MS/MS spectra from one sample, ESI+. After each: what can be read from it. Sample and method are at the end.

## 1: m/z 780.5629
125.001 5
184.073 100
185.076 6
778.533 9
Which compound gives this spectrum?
C44H79NO8P+; most likely C44H78NO8P as [M+H]+. No structure assigned. Likely class: Glycerophospholipids. Eluted at 736 s.

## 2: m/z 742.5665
124.997 7
184.074 100
185.073 6
598.487 7
603.526 18
604.532 10 C38H70NO4+
738.502 6
739.505 7
740.540 8
742.577 25 C42H81NO7P+ (precursor)
What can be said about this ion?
Best ion formula, uncertain: C42H81NO7P+. This scan alone may not settle the call. Eluted at 740 s.

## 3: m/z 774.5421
120.967 5
124.998 4
184.072 100
185.076 11
186.081 9
339.287 4 C21H39O3+
361.285 6 C20H42O3P+
770.603 3
771.590 5
772.583 28
774.540 12 C45H77NO7P+ (precursor)
Which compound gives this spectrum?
Best ion formula, uncertain: C45H77NO7P+. Likely class: Glycerophospholipids. Eluted at 740 s.

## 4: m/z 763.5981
125.000 5
184.073 100
185.075 5
311.260 14
313.272 16 C19H37O3+
337.271 18
339.287 8 C21H39O3+
573.482 21
574.491 10
575.503 8
577.502 5
759.570 10
760.562 5
761.488 5
Best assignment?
Tentatively the lipid PC 33:1 (C41H80NO8P, [M+NH4]+). Eluted at 744 s.

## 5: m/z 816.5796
124.998 8
146.982 7 C4H4O4P+
184.074 100
185.078 12
186.080 9
339.290 18 C21H39O3+
340.287 9 C20H38NO3+
364.294 7 C19H43NO3P+
623.514 8
625.520 11
812.607 16
813.613 12
813.675 15
814.611 8
Identity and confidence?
Probably PC 36:3;O2, C44H82NO10P, as [M+H]+. This scan alone may not settle the call. Eluted at 750 s.

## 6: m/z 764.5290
184.075 100
185.080 5
311.256 5 C19H35O3+
313.272 13 C19H37O3+
337.276 21
339.290 9 C21H39O3+
573.492 7 C37H65O4+
574.489 5
623.503 8 C41H67O4+
624.521 6
760.587 6
761.592 9
762.606 14
764.530 12 C43H75NO8P+ (precursor)
Annotation?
Best ion formula, uncertain: C43H75NO8P+. Likely class: Glycerophospholipids. Eluted at 751 s.

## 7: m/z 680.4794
184.074 24
383.143 9 C22H24O4P+
439.204 31 C26H32O4P+
440.208 10
495.266 100 C30H40O4P+
496.269 38
497.271 7
551.330 38 C34H48O4P+
552.332 13
607.389 13 C38H56O4P+
663.455 84 C42H64O4P+
664.457 38
665.464 15
678.505 9
Which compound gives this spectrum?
Best ion formula, uncertain: C42H67NO4P+. Likely class: Organic phosphoric acids and derivatives. Eluted at 760 s.

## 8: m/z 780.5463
124.997 5
146.983 9 C4H4O4P+
184.072 100
185.071 9
186.079 4
339.290 5 C21H39O3+
577.508 5
649.497 4
734.567 4
780.543 35
Which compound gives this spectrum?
C44H79NO8P+; most likely C44H78NO8P as [M+H]+. No structure assigned. Likely class: Glycerophospholipids. This scan alone may not settle the call. Eluted at 779 s.

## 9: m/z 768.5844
146.981 8
184.073 100
186.074 6
195.002 9
311.247 6
313.275 9 C19H37O3+
314.275 6
339.289 14 C21H39O3+
575.502 12
576.501 19 C36H66NO4+
577.497 9
579.530 5
629.553 5 C41H73O4+
768.591 16 C44H83NO7P+ (precursor)
Best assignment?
Best ion formula, uncertain: C44H83NO7P+. This scan alone may not settle the call. Eluted at 793 s.

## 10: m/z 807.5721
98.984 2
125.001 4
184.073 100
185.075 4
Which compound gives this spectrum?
Probably PC 38:6, C46H80NO8P, as [M+H]+. What was isolated is the M+1 isotope of that ion. Eluted at 801 s.

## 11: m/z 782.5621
124.998 3
146.981 13 C2H5NaO4P+
184.073 100
185.073 10
467.249 3
577.512 5
578.520 4
599.499 2
723.490 3
756.527 2
780.554 14
782.560 26
What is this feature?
Best ion formula, uncertain: C42H82NNaO8P+. This ion alone may not settle the call. Eluted at 802 s.

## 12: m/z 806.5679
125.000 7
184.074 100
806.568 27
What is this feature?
Lipid PC 38:6 (C46H80NO8P, [M+H]+); chains and positions are not fixed. Eluted at 817 s.

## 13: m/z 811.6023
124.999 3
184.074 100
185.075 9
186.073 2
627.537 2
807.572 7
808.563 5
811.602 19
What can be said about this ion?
Probably PC 38:4, C46H84NO8P, as [M+H]+. What was isolated is the M+1 isotope of that ion. Eluted at 827 s.

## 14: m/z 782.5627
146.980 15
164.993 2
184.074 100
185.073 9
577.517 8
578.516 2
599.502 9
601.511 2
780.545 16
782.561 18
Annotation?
Best ion formula, uncertain: C42H82NNaO8P+. Likely class: Glycerophospholipids. This ion alone may not settle the call. Eluted at 832 s.

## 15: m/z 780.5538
125.002 4
146.985 11 C4H4O4P+
166.058 2
184.074 100
185.076 11
577.520 4
599.505 2
600.513 3
724.501 3
734.561 2
780.554 47 C44H79NO8P+ (precursor)
What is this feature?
C44H79NO8P+; most likely C44H78NO8P as [M+H]+. No structure assigned. Likely class: Glycerophospholipids. This scan alone may not settle the call. Eluted at 851 s.

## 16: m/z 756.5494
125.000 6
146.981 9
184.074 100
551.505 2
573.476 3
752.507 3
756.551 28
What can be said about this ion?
C42H79NO8P+; most likely C42H78NO8P as [M+H]+. No structure assigned. This scan alone may not settle the call. Eluted at 921 s.

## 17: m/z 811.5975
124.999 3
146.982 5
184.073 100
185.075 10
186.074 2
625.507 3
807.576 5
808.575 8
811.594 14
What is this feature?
Best ion formula, uncertain: C45H84N2O8P+. Eluted at 932 s.

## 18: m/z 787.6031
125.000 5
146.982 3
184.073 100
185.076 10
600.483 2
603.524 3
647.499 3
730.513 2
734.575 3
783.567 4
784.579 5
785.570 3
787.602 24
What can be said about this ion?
Best ion formula, uncertain: C44H85NO8P+. What was isolated is the M+1 isotope of that ion. Eluted at 936 s.

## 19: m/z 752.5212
111.118 7 C8H15+
125.000 6
146.982 9
184.073 100
185.077 4
361.270 5 C23H37O3+
551.498 4
573.495 5
697.485 7 C39H70O8P+
726.586 5
749.541 6
752.529 13 C42H75NO8P+ (precursor)
What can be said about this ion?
Best ion formula, uncertain: C42H75NO8P+. This scan alone may not settle the call. Eluted at 941 s.

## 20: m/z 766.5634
146.984 6 C4H4O4P+
184.073 100
185.075 11
186.076 9
339.288 4 C21H39O3+
577.515 16
578.519 10
579.521 5
625.508 7 C37H69O7+
756.559 5
762.588 25
763.603 18
764.553 11
766.562 7 C40H81NO10P+ (precursor)
Annotation?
C40H81NO10P+; most likely C40H80NO10P as [M+H]+. No structure assigned. This scan alone may not settle the call. Eluted at 977 s.

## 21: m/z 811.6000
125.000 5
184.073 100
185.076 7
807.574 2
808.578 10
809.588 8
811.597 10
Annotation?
Tentatively the lipid PC 38:4 (C46H84NO8P, [M+H]+). What was isolated is the M+1 isotope of that ion. Eluted at 978 s.

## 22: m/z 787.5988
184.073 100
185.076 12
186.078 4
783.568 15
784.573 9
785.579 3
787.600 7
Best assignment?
C43H84N2O8P+; most likely C43H80NO8P as [M+NH4]+. No structure assigned. This scan alone may not settle the call. Eluted at 983 s.

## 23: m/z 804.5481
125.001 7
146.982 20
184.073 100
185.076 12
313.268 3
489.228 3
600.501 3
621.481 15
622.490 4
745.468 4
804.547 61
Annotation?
Probably PC 38:7, C46H78NO8P, as [M+H]+. This scan alone may not settle the call. Eluted at 984 s.

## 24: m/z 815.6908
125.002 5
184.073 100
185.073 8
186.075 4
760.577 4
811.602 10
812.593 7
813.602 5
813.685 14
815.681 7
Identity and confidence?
Best ion formula, uncertain: C47H94N2O6P+. What was isolated is the M+2 isotope of that ion. Eluted at 984 s.

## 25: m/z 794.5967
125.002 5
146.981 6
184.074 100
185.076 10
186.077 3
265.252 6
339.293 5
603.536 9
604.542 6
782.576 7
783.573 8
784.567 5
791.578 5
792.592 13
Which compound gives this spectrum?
Tentatively the lipid PC O-38:6 (C46H82NO7P, [M+H]+). What was isolated is the M+2 isotope of that ion. Eluted at 987 s.

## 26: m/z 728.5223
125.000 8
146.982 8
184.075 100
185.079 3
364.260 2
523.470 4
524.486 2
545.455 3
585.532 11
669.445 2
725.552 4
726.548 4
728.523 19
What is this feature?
C40H75NO8P+; most likely C40H74NO8P as [M+H]+. No structure assigned. Likely class: Glycerophospholipids. Eluted at 1006 s.

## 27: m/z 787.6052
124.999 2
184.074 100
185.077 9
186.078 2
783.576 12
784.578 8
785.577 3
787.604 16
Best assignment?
Best ion formula, uncertain: C44H85NO8P+. What was isolated is the M+1 isotope of that ion. Eluted at 1014 s.

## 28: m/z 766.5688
124.999 6
146.984 11 C4H4O4P+
184.074 100
185.078 12
577.521 8 C37H69O4+
578.514 8 C36H68NO4+
706.530 8
707.535 11 C42H76O6P+
728.527 8
732.573 8
733.564 7
754.532 15
762.597 19
763.607 7
What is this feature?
Best ion formula, uncertain: C44H81NO7P+. This scan alone may not settle the call. Eluted at 1028 s.

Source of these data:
Organism or sample type: Homo sapiens
MS platform: maXis
Sample metadata: clinical group: cystic fibrosis; material: lung tissue; extract: ethyl acetate:methanol:water 2:2:1
Project: Cystic Fibrosis Human lung tissue
